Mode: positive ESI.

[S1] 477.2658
397.3092 83
379.2980 41
269.1907 36 C19H25O+
255.2111 68 C19H27+
254.2014 23
253.1947 100
251.1787 46
213.1648 27 C16H21+
199.1485 24 C15H19+
197.1322 33 C15H17+
159.1173 43 C12H15+
147.1194 30
145.1036 40
109.1044 50
ID: Best ion formula, uncertain: C27H38N2NaO4+. Another ion of the same compound would help confirm this. tR 265 s.

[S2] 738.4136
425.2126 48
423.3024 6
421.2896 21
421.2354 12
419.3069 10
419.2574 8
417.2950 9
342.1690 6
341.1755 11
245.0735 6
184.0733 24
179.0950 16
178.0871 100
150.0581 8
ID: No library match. Candidate ion formulas, none certain: C35H65NO13P+ (score 0.09, explains 100%). tR 411 s.

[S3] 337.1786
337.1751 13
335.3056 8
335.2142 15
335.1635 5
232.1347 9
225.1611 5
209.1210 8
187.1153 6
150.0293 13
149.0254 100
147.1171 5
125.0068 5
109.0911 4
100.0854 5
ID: Ion formula C20H26NaO3+; adduct and structure open. Another ion of the same compound would help confirm this. Much of the strong signal is not assigned to this ion. tR 349 s.

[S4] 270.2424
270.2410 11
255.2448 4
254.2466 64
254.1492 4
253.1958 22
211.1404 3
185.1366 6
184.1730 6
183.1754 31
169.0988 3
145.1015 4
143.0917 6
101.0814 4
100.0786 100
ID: Best ion formula, uncertain: C16H32NO2+. Much of the strong signal is not assigned to this ion. tR 274 s.

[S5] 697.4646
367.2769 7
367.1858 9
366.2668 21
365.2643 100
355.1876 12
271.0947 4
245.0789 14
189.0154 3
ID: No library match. Candidate ion formulas, none certain: C35H70O11P+ (score 0.10, explains 100%). tR 430 s.

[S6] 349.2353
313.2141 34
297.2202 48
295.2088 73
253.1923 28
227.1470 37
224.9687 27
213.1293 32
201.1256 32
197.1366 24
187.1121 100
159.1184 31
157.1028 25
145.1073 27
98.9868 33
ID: Best ion formula, uncertain: C21H33O4+. Much of the strong signal is not assigned to this ion. tR 254 s.

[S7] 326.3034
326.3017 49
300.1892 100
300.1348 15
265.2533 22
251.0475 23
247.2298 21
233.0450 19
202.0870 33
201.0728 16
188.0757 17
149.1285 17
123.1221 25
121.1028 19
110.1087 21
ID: Best ion formula, uncertain: C20H40NO2+. Much of the strong signal is not assigned to this ion. tR 454 s.

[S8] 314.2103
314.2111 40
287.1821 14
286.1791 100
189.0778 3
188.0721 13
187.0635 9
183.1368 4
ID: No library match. Candidate ion formulas, none certain: C20H28NO2+ (score 0.76, explains 66%). The first would be C20H27NO2 as [M+H]+. Assuming C20H28NO2+: fragments: 286.1791 C18H24NO2+, 188.0721 C11H10NO2+. Losses from the precursor: C2H4 to 286.1791. tR 432 s.

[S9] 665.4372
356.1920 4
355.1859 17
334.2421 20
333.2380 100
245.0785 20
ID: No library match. Candidate ion formulas, none certain: C34H66O10P+ (score 0.20, explains 100%). tR 434 s.

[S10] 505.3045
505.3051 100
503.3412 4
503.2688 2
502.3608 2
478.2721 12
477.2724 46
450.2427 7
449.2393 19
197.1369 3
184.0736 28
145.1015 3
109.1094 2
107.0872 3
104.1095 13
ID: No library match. No formula scored well. Losses from the precursor: C2H4 to 477.2724, C4H8 to 449.2393. Small ions: 107.0872 C8H11+. tR 373 s.

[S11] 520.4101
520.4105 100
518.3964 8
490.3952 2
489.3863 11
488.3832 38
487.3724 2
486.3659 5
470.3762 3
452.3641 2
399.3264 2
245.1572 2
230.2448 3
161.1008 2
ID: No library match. Candidate ion formulas, none certain: C30H54N3O4+ (score 0.18, explains 87%). Losses from the precursor: CH4O to 488.3832. tR 285 s.

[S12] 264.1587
262.2549 9
262.2291 9
236.1239 11
223.1172 8
221.0953 9
219.1214 13
218.1189 100 C13H16NO2+ (C2H6O lost)
203.0888 11
191.1788 9
189.0777 16
178.0819 10
175.0603 21
161.0438 20
121.1007 8 C9H13+ (C6H9NO3 lost)
ID: Best ion formula, uncertain: C15H22NO3+. tR 329 s.

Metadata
Source given for the study: animalia
Acquired on: maXis
Preparation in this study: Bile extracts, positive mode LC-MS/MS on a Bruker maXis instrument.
Method: positive mode LC-MS/MS, maXis
Material: bile
Project: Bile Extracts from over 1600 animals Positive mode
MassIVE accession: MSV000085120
